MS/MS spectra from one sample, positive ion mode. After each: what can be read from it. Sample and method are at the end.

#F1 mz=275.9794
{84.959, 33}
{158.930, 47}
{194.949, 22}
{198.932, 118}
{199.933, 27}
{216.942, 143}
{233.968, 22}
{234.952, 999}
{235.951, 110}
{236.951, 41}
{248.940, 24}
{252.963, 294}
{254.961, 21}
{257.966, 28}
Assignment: Reads as inorganic or metal-containing ion. Estimated probability 0.80. RT = 1.3 min

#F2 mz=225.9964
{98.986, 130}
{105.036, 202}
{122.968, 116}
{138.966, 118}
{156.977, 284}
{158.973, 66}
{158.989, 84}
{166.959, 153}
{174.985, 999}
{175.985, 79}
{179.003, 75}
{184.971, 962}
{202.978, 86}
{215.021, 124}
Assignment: Reads as inorganic or metal-containing ion. Estimated probability 0.80. RT = 1.3 min

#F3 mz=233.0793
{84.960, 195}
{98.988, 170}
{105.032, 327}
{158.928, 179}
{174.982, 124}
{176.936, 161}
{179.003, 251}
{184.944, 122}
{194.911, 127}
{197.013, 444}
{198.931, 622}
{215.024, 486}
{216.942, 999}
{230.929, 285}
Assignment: Ion formula C11H14NaO4+; adduct and structure open. This ion alone may not settle the call. Some main peaks are unassigned, so the spectrum may be mixed. RT = 1.6 min

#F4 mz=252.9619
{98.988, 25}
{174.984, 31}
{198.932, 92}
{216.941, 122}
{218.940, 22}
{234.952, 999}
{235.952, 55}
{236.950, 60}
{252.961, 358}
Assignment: Reads as inorganic or metal-containing ion. Estimated probability 0.80. RT = 1.7 min

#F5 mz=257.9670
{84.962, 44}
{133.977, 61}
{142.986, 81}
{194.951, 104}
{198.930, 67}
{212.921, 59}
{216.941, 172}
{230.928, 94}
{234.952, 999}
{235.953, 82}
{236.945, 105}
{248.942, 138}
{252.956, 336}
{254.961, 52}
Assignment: Reads as inorganic or metal-containing ion. Estimated probability 0.80. RT = 1.7 min

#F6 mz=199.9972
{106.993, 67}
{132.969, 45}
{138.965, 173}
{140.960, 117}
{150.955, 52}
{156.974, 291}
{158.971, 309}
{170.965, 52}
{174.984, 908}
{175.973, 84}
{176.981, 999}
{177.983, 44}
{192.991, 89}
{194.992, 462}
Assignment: Reads as inorganic or metal-containing ion. Estimated probability 0.80. RT = 1.8 min

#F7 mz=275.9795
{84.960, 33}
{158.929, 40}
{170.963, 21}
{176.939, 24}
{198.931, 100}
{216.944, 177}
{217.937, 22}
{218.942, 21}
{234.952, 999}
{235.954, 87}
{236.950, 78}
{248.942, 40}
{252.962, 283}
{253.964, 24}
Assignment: Reads as inorganic or metal-containing ion. Estimated probability 0.80. RT = 1.8 min

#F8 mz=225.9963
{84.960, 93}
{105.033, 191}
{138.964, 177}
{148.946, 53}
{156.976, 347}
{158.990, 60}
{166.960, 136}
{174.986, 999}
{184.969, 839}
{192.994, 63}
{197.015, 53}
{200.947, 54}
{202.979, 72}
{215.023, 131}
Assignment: Reads as inorganic or metal-containing ion. Estimated probability 0.80. RT = 1.8 min

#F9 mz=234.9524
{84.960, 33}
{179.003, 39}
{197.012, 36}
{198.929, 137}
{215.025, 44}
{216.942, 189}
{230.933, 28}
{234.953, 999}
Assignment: Reads as iron adduct ion (FeC9H7O2S+). Estimated probability 0.65. RT = 2.1 min

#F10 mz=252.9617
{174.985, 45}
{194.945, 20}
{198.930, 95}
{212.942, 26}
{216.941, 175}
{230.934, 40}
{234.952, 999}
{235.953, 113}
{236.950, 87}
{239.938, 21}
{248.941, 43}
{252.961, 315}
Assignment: Reads as inorganic or metal-containing ion. Estimated probability 0.80. RT = 2.2 min

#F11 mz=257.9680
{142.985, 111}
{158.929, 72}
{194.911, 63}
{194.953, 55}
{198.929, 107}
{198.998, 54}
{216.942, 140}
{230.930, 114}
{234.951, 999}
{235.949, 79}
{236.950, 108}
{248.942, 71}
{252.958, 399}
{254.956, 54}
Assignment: Reads as inorganic or metal-containing ion. Estimated probability 0.80. RT = 2.3 min

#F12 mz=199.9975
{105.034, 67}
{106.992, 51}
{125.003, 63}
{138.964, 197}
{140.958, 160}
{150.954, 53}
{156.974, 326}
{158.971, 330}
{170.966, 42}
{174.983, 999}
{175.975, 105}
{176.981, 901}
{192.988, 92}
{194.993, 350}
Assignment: Reads as inorganic or metal-containing ion. Estimated probability 0.80. RT = 2.3 min

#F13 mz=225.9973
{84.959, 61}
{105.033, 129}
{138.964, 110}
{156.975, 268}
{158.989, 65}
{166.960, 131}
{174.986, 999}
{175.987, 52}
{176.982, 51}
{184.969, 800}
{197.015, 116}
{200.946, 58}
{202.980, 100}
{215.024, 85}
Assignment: Reads as inorganic or metal-containing ion. Estimated probability 0.80. RT = 2.3 min

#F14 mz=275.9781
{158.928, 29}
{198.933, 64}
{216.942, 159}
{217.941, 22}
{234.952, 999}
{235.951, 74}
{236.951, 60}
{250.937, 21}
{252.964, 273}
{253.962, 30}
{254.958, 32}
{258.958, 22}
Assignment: Reads as inorganic or metal-containing ion. Estimated probability 0.80. RT = 2.4 min

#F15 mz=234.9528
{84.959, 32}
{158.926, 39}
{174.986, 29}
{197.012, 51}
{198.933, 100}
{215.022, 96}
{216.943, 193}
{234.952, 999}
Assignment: Reads as iron adduct ion (FeC9H7O2S+). Estimated probability 0.65. RT = 2.6 min

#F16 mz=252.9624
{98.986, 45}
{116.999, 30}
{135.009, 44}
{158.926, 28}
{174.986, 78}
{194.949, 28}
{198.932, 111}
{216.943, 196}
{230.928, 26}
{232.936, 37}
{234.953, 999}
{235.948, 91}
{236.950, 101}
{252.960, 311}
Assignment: Reads as inorganic or metal-containing ion. Estimated probability 0.80. RT = 2.7 min

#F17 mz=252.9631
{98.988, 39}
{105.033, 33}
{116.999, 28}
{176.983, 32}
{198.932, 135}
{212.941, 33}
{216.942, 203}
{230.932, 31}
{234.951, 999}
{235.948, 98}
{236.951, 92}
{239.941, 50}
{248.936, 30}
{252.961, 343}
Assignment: Reads as inorganic or metal-containing ion. Estimated probability 0.80. RT = 2.7 min

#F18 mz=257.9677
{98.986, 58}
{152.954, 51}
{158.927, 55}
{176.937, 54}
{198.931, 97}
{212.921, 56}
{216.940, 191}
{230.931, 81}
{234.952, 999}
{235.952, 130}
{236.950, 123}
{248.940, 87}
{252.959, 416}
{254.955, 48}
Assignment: Reads as inorganic or metal-containing ion. Estimated probability 0.80. RT = 2.8 min

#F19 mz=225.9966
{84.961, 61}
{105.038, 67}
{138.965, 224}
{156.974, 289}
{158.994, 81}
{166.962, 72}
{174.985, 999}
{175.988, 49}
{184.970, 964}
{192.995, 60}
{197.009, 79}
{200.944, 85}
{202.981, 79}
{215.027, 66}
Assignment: Reads as inorganic or metal-containing ion. Estimated probability 0.80. RT = 2.9 min

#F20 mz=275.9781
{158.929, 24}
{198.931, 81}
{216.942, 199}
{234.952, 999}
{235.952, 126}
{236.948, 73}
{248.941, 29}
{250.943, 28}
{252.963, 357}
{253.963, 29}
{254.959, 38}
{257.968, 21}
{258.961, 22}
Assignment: Reads as inorganic or metal-containing ion. Estimated probability 0.80. RT = 2.9 min

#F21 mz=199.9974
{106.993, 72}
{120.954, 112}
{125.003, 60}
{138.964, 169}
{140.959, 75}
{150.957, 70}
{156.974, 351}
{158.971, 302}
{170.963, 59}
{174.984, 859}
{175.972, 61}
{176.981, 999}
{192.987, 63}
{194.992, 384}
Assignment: Reads as inorganic or metal-containing ion. Estimated probability 0.80. RT = 2.9 min

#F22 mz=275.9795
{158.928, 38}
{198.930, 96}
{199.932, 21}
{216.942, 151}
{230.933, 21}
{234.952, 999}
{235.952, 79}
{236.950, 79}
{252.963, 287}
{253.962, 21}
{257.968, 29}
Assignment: Reads as inorganic or metal-containing ion. Estimated probability 0.80. RT = 2.9 min

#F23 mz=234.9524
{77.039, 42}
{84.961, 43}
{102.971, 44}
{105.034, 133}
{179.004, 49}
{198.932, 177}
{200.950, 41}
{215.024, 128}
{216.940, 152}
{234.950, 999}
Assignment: Reads as iron adduct ion (FeC9H7O2S+). Estimated probability 0.65. RT = 3.1 min

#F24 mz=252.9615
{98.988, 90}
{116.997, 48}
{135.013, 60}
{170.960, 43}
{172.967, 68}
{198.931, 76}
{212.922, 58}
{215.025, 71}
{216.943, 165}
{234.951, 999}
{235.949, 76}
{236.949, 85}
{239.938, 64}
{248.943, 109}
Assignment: Reads as inorganic or metal-containing ion. Estimated probability 0.80. RT = 3.3 min

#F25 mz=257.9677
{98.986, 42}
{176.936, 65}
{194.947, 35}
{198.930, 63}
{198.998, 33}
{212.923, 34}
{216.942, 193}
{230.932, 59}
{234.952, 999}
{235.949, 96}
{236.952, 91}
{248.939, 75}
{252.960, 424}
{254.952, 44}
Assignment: Reads as inorganic or metal-containing ion. Estimated probability 0.80. RT = 3.3 min

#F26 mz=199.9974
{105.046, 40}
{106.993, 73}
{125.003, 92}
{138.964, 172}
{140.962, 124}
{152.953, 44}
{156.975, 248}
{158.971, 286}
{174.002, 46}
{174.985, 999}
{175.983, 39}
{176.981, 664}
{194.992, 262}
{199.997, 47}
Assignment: Reads as inorganic or metal-containing ion. Estimated probability 0.80. RT = 3.4 min

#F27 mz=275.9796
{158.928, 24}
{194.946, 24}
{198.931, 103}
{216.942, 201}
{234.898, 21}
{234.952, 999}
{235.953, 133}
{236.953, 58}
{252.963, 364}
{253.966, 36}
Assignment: Reads as inorganic or metal-containing ion. Estimated probability 0.80. RT = 3.4 min

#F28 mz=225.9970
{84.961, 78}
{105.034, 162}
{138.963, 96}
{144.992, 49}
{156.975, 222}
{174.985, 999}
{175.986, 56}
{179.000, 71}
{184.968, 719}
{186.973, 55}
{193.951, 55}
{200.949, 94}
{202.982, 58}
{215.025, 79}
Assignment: Reads as inorganic or metal-containing ion. Estimated probability 0.80. RT = 3.4 min

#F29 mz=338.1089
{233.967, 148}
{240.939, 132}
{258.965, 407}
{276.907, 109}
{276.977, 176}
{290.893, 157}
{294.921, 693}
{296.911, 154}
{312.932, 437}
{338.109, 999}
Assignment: Best ion formula, uncertain: C18H18NaO5+. What was isolated is the M+1 isotope of that ion. RT = 3.6 min

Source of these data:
Acquired on: impact
Method: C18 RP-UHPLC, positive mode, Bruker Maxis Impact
Run type: blank
Data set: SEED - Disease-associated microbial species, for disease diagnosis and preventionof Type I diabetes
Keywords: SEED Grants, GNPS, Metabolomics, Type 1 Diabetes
